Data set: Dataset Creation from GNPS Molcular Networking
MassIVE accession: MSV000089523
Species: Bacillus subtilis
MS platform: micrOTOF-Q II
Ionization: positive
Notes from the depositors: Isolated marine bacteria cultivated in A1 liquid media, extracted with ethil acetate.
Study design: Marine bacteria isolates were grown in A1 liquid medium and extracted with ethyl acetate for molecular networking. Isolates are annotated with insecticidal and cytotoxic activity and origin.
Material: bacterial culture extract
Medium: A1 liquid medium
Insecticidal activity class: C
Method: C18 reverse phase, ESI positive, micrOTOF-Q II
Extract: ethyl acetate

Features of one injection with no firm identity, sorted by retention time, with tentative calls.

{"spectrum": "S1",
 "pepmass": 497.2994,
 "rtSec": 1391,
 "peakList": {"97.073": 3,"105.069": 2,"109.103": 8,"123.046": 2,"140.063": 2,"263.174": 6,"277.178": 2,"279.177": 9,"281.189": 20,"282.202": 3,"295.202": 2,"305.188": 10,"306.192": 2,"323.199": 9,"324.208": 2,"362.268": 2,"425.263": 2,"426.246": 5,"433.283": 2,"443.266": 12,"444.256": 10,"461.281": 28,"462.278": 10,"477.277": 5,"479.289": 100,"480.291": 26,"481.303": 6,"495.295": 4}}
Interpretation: Neutral losses: H2O to 479.289, 3 H2O to 443.266. C29H41N2O5+; most likely C29H40N2O5 as [M+H]+. No structure assigned. (p = 0.72)

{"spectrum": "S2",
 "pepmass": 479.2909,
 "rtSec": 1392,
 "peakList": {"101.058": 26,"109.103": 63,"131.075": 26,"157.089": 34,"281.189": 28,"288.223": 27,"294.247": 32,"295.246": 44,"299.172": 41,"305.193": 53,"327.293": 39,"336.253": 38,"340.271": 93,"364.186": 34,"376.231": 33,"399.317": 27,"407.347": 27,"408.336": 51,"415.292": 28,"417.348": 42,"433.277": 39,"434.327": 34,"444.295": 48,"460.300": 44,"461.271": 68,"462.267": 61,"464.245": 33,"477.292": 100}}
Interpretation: Tentative composition C29H39N2O4+. This ion alone may not settle the call.

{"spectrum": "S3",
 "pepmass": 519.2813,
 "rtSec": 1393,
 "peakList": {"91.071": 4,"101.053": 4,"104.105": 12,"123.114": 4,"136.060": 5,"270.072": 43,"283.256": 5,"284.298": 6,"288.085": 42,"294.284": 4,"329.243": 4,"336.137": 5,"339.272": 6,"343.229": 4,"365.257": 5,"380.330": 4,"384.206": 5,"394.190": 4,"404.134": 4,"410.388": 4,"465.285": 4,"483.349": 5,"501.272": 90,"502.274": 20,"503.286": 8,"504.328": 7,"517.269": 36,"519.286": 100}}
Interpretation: Tentative composition C29H40N2NaO5+. This ion alone may not settle the call. (p = 0.86)

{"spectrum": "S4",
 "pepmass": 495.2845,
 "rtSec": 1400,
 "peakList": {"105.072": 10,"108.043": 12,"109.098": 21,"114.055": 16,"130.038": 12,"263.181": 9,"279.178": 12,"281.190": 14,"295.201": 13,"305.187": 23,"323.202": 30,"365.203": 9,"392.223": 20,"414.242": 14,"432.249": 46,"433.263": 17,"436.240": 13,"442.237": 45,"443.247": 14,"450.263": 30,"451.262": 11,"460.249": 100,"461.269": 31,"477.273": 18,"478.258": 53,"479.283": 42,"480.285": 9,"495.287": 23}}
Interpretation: Neutral losses: NH3 to 478.258, H2O to 477.273, CH3NO to 450.263. Tentative composition C29H39N2O5+. (p = 0.59)

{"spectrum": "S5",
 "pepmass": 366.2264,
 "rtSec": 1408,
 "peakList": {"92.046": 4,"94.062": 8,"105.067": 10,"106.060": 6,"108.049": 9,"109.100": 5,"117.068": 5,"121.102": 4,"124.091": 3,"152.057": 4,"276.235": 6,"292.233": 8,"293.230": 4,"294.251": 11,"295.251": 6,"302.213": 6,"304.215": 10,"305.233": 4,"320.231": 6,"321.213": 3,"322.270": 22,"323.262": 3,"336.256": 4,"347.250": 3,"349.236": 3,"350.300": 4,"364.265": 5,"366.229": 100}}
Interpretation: Fragments with one fitting formula: 121.102 C9H13+.

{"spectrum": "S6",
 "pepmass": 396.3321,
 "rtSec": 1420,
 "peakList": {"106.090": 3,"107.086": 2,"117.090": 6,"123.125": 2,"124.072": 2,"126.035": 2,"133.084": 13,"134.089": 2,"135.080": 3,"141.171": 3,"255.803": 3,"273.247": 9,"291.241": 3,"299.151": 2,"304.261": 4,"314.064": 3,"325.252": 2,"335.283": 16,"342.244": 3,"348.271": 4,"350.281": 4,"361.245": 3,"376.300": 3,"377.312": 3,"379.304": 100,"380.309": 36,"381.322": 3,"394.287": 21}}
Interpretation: Neutral losses: NH3 to 379.304.

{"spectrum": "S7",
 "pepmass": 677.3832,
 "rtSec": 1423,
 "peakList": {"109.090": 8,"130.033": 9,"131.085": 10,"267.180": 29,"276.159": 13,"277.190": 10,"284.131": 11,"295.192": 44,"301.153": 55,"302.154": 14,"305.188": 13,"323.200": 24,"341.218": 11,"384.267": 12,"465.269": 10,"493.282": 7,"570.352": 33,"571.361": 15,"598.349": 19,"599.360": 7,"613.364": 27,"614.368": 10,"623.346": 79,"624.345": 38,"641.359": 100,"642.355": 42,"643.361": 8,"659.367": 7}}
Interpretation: Neutral losses: 2 H2O to 641.359, 3 H2O to 623.346, CH2O2 + H2O to 613.364.

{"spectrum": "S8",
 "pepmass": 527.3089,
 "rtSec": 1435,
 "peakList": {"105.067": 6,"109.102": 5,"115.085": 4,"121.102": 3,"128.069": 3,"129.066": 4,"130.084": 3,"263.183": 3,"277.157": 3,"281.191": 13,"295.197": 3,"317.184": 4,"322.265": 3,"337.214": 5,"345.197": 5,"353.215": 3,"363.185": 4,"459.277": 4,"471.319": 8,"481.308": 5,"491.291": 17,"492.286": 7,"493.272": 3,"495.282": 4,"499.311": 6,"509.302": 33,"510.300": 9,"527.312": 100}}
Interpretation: Neutral losses: CO to 499.311, CH4O to 495.282. Fragments with one fitting formula: 121.102 C9H13+, 115.085 C5H11N2O+, 109.102 C8H13+.

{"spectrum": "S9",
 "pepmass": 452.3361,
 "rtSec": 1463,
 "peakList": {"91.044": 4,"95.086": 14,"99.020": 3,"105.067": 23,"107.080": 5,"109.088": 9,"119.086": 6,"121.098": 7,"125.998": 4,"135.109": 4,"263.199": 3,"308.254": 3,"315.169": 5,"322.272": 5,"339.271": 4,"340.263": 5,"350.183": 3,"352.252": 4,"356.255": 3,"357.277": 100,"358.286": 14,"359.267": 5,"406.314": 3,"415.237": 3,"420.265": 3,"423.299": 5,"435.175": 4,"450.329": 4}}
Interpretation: Fragments: 357.277 C24H37O2+, 119.086 C9H11+, 95.086 C7H11+. Tentative composition C26H46NO5+. (p = 0.82).
Structure candidates for C26H42O5 [M+NH4]+, most likely first: CC(=O)OC1CC2CC(O)CCC2(C)C2CCC3(C)C(C(C)CCC(=O)O)CCC3C12 0.31 | CC(=O)OC1CCC2(C)C(C1)CC(O)C1C2CCC2(C)C(C(C)CCC(=O)O)CCC12 0.15 | CC(=O)OC1CCC2(C)C(CCC3C2CC(O)C2(C)C(C(C)CCC(=O)O)CCC32)C1 0.07 | CC(=O)OC1CC2C(CCC3CC(O)CCC32C)C2CCC(C(C)CCC(=O)O)C12C 0.03 | none of these 0.44

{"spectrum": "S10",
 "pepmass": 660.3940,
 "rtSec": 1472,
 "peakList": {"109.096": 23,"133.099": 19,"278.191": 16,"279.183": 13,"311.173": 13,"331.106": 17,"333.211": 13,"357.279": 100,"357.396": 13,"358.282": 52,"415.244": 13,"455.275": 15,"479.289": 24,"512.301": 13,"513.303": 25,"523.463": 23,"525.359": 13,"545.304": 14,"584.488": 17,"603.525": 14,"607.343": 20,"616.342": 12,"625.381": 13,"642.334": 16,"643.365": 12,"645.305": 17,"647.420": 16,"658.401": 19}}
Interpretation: Neutral losses: NH3 to 643.365. Ranked ion formulas (unconfirmed): C33H58NO12+ (score 0.21, explains 60%); C40H54NO7+ (score 0.08, explains 60%).

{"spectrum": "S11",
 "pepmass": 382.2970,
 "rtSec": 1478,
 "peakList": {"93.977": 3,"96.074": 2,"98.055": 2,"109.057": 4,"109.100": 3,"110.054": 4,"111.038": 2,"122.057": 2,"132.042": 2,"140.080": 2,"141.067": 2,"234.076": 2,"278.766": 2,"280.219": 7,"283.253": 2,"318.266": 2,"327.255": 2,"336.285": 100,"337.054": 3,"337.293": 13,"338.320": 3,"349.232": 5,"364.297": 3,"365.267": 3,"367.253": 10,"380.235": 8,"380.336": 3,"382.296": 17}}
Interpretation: Ranked ion formulas (unconfirmed): C22H40NO4+ (score 0.53, explains 47%).

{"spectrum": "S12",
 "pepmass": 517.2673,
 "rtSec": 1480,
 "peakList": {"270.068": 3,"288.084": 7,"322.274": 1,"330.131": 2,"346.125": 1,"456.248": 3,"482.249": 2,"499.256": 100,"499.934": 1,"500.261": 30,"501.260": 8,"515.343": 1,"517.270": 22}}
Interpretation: Neutral losses: H2O to 499.256. Ranked ion formulas (unconfirmed): C26H37N4O7+ (score 0.18, explains 84%).

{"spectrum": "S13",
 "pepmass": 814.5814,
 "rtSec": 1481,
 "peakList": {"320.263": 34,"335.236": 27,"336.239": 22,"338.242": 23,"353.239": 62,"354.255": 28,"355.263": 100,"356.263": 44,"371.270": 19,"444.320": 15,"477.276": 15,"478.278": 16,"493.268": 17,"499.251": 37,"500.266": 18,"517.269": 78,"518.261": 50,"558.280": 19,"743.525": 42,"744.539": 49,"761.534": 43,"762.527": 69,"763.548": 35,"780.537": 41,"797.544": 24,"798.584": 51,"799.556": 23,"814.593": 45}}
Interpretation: Neutral losses: NH3 to 797.544.

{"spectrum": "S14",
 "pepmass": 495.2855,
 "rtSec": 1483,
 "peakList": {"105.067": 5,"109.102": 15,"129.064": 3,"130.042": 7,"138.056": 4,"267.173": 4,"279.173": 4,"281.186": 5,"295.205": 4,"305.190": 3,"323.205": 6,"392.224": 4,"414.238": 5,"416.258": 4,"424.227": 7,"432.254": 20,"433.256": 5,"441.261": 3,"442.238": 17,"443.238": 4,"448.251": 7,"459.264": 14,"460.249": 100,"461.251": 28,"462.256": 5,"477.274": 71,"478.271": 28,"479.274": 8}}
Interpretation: Neutral losses: H2O to 477.274, H2O + NH3 to 460.249, 2 H2O to 459.264. Peaks explained: 477.274 C29H37N2O4+, 460.249 C29H34NO4+, 459.264 C29H35N2O3+, 442.238 C29H32NO3+, 432.254 C28H34NO3+, 109.102 C8H13+. Tentative composition C29H39N2O5+. (p = 0.58)

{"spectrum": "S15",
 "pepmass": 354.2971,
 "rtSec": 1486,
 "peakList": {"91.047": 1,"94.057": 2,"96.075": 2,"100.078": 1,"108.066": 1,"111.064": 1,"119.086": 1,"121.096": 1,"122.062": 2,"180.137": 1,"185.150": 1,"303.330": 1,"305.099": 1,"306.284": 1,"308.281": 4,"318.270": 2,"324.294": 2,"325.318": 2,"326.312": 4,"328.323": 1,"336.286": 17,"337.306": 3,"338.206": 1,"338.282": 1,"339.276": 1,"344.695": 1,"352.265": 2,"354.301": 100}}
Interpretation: Neutral losses: H2O to 336.286. Ranked ion formulas (unconfirmed): C21H40NO3+ (score 0.20, explains 22%).
